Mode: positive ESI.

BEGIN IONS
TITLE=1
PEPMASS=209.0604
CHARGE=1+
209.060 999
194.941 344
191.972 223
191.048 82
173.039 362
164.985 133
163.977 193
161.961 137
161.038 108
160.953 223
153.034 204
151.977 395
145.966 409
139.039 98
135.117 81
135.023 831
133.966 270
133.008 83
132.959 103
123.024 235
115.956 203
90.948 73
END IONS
Neutral losses: 2 H2O to 173.039. No formula scored well. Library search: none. Elutes at 1.0 min.

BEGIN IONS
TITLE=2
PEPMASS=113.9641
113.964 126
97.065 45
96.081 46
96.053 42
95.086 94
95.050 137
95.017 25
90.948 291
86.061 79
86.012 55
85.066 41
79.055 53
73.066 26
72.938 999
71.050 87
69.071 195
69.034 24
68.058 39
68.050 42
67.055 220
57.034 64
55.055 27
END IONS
Reads as iron adduct ion (FeC2H4NO+). Confidence 0.97. Elutes at 1.0 min.

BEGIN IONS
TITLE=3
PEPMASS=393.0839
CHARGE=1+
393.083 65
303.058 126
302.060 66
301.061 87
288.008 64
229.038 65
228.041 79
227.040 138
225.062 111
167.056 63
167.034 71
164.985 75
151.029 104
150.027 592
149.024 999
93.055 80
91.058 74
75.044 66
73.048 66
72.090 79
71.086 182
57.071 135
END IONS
Small ions: 93.055 C3H9O3+, 75.044 C3H7O2+, 71.086 C5H11+, 57.071 C4H9+. No formula scored well. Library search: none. Elutes at 1.0 min.

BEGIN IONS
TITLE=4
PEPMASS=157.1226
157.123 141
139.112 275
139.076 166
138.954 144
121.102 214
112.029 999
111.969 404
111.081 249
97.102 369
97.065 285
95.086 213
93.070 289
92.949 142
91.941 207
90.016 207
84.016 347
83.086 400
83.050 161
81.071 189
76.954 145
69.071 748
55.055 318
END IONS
Likely formula C9H16O2 ([M+H]+, ion C9H17O2+). Confidence 0.98. Elutes at 1.0 min.
Fragment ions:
- 55.055 C4H7+
- 69.071 C5H9+ (C4H8O2 lost)
- 81.071 C6H9+ (C3H8O2 lost)
- 83.050 C5H7O+ (C4H10O lost)
- 83.086 C6H11+ (C3H6O2 lost)
- 93.070 C7H9+ (C2H8O2 lost)
- 95.086 C7H11+ (C2H6O2 lost)
- 97.065 C6H9O+ (C3H8O lost)
- 97.102 C7H13+ (C2H4O2 lost)
- 111.081 C7H11O+ (C2H6O lost)
- 121.102 C9H13+ (2 H2O lost)
- 139.112 C9H15O+ (H2O lost)
- 157.123 C9H17O2+ precursor
Structure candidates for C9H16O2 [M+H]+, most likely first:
- 0.06 Hept-trans-2-en-1-yl acetate, CCCCC=CCOC(C)=O
- 0.05 hex-2-en-1-yl propanoate, CCCC=CCOC(=O)CC
- 0.05 Delta-nonalactone, CCCCC1CCCC(=O)O1
- 0.03 Allyl hexanoate, C=CCOC(=O)CCCCC
- 0.81 not listed

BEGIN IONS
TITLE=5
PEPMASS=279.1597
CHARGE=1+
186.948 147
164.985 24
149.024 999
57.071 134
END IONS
Likely formula C16H22O4 ([M+H]+, ion C16H23O4+). Class: Benzene and substituted derivatives. Confidence 1.00. Elutes at 1.0 min.
Fragment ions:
- 57.071 C4H9+
- 149.024 C8H5O3+
Structure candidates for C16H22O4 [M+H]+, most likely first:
- 0.30 Dibutyl phthalate, CCCCOC(=O)c1ccccc1C(=O)OCCCC
- 0.07 Diisobutyl phthalate, CC(C)COC(=O)c1ccccc1C(=O)OCC(C)C
- 0.63 not listed

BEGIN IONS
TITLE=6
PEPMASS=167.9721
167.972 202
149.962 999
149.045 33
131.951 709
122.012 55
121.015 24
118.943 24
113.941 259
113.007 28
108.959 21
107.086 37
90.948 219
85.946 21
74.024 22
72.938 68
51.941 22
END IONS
Likely inorganic or metal-containing ion. Confidence 0.80. Elutes at 1.0 min.

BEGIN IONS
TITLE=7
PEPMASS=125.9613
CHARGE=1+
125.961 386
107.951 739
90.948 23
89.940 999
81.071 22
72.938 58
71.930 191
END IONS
Likely inorganic or metal-containing ion. Confidence 0.80. Elutes at 1.0 min.

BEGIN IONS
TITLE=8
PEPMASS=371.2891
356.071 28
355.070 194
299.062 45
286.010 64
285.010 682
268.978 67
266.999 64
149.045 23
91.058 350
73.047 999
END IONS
Likely siloxane background ion. Confidence 0.95. Elutes at 1.0 min.

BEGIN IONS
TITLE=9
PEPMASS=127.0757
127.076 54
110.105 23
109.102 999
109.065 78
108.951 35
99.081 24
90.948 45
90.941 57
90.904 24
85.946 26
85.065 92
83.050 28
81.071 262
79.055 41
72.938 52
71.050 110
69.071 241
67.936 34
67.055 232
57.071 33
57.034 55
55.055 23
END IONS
Likely formula C7H10O2 ([M+H]+, ion C7H11O2+). Some main peaks are unassigned, so the spectrum may be mixed. Elutes at 1.0 min.

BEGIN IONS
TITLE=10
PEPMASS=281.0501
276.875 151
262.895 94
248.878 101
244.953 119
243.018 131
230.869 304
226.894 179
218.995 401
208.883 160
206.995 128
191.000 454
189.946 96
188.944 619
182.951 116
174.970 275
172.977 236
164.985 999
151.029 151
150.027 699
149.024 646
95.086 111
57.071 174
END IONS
Small ions: 95.086 C7H11+, 57.071 C4H9+. No formula scored well. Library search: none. Elutes at 1.1 min.

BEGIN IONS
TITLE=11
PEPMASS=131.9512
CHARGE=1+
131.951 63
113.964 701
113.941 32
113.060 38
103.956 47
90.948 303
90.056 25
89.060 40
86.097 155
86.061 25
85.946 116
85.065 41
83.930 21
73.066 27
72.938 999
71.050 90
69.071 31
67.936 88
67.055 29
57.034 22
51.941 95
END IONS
Reads as iron adduct ion (FeC3H3NNa+). Confidence 0.97. Elutes at 1.1 min.

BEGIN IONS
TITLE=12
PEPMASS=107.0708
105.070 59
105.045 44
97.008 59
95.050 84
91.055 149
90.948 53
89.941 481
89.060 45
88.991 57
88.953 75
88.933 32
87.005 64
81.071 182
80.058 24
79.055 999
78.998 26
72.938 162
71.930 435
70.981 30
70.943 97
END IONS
Tentative composition C4H11O3+. Another ion of the same compound would help confirm this. Some main peaks are unassigned, so the spectrum may be mixed. Elutes at 1.1 min.

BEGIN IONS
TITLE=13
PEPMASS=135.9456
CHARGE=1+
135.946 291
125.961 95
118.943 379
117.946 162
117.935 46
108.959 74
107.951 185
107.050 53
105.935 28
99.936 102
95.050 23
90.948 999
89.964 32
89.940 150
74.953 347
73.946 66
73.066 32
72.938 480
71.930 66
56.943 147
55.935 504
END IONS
Likely inorganic or metal-containing ion. Confidence 0.80. Elutes at 1.1 min.

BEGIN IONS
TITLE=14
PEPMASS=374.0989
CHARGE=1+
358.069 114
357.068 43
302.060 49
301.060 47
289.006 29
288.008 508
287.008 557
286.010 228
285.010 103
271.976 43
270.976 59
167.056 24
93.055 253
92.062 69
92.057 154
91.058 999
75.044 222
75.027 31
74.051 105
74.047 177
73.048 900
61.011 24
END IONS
Small ions: 93.055 C3H9O3+, 75.044 C3H7O2+. No formula scored well. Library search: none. Elutes at 1.1 min.

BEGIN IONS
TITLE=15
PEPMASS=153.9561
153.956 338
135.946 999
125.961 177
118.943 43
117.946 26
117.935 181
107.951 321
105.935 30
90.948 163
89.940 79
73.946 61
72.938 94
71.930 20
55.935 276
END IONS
Likely inorganic or metal-containing ion. Confidence 0.80. Elutes at 1.1 min.

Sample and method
Organism: Mus musculus
Instrument: Q-Exactive
Study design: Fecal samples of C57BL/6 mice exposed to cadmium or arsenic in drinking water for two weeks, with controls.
Sample metadata: time: 2 weeks exposure; material: feces; strain: C57BL/6; medium: drinking water; method: nanoLC Q-Exactive positive DDA
Study: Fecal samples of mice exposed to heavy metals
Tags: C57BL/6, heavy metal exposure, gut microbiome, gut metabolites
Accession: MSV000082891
